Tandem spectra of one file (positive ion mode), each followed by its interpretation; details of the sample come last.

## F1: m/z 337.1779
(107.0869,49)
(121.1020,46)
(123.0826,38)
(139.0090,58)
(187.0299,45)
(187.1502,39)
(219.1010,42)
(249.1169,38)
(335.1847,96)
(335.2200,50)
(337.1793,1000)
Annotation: Tentative composition C20H26NaO3+. Retention 376 s.

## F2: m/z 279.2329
(67.0558,330)
(69.0727,67)
(79.0557,165)
(81.0707,952) "C6H9+ (C12H22O2 lost)"
(83.0869,66) "C6H11+ (C12H20O2 lost)"
(93.0724,256)
(95.0865,1000) "C7H11+ (C11H20O2 lost)"
(96.0895,101)
(105.0705,107) "C8H9+ (C10H22O2 lost)"
(107.0871,168) "C8H11+ (C10H20O2 lost)"
(109.1029,563)
(119.0868,64) "C9H11+ (C9H20O2 lost)"
(121.1014,135) "C9H13+ (C9H18O2 lost)"
(123.1179,287) "C9H15+ (C9H16O2 lost)"
(124.1211,80)
(133.1042,104)
(135.1192,179)
(137.1347,71)
(147.1176,71) "C11H15+ (C7H16O2 lost)"
(159.1199,70)
(161.1339,85) "C12H17+ (C6H14O2 lost)"
(279.2339,92) "precursor"
Annotation: Probably FA 18:3, C18H30O2, as [M+H]+. This scan alone may not settle the call. Estimated probability 0.78. Retention 454 s.

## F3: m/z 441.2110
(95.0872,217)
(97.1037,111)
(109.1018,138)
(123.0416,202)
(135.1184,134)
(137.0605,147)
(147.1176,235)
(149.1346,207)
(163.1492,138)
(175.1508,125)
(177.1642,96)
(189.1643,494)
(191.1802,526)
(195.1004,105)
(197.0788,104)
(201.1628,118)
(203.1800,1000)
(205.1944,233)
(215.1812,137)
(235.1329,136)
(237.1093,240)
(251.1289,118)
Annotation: Fragments with one fitting formula: 163.1492 C12H19+, 147.1176 C11H15+, 135.1184 C10H15+, 109.1018 C8H13+. No confident formula. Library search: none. Retention 466 s.

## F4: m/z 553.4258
(95.0858,100) "C7H11+"
(105.0711,87) "C8H9+"
(107.0860,101) "C8H11+"
(119.0874,113)
(133.1020,137) "C10H13+"
(145.1029,157) "C11H13+"
(157.1016,132) "C12H13+"
(159.1173,228) "C12H15+"
(161.1340,102) "C12H17+"
(169.1017,87) "C13H13+"
(171.1178,166) "C13H15+"
(173.1329,122) "C13H17+"
(185.1332,146) "C14H17+"
(187.1491,102) "C14H19+"
(199.1479,92)
(227.1800,103) "C17H23+"
(341.2490,91) "C23H33O2+"
(355.2628,88)
(369.2765,104)
(447.3265,87)
(535.4153,163) "C36H55O3+ (H2O lost)"
(553.4258,1000) "precursor"
Annotation: Tentative composition C36H57O4+. Estimated probability 0.69. Retention 370 s.

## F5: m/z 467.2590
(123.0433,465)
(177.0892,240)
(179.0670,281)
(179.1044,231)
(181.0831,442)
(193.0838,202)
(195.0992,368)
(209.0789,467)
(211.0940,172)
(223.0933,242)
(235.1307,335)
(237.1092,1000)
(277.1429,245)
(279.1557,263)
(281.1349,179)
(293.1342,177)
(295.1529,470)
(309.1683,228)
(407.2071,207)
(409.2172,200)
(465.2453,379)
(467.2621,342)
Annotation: No confident formula. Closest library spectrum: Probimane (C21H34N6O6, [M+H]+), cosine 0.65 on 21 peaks; too weak to name it. Retention 720 s.

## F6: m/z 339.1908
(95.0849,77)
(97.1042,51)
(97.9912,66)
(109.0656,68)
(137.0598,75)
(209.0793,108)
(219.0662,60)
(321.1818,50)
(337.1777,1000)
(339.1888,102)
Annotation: Fragments with one fitting formula: 109.0656 C7H9O+. Tentative formulas, best first: C17H27N2O5+ (57% of fragment height). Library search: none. Retention 375 s.

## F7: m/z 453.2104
(123.0422,589) "C5H8NaO2+"
(137.0583,258) "C6H10NaO2+"
(163.0730,211) "C8H12NaO2+"
(179.0700,362)
(179.1065,183)
(181.0851,234) "C8H14NaO3+"
(193.0833,375)
(195.1018,311) "C11H15O3+"
(197.0797,256) "C8H14NaO4+"
(209.0790,461) "C9H14NaO4+"
(221.1149,294) "C11H18NaO3+"
(223.0943,221) "C10H16NaO4+"
(235.1320,257) "C12H20NaO3+"
(237.1110,1000) "C11H18NaO4+"
(267.1179,474)
(279.1196,239)
(279.1557,237)
(281.1346,178)
(295.1527,331) "C14H24NaO5+ (C7H10O4 lost)"
(325.1653,223)
(451.2328,205)
(451.2669,315)
Annotation: C21H34NaO9+; most likely C21H34O9 as [M+Na]+. No structure assigned. Estimated probability 0.75. Retention 670 s.

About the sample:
Organism: Ceratotherium simum simum
Instrument: maXis
Study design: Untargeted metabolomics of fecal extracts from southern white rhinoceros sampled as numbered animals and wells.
Material: feces
Method: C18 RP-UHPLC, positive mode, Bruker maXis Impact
Extract: methanol
Dataset: SD Zoo - TheWilds - Maxis
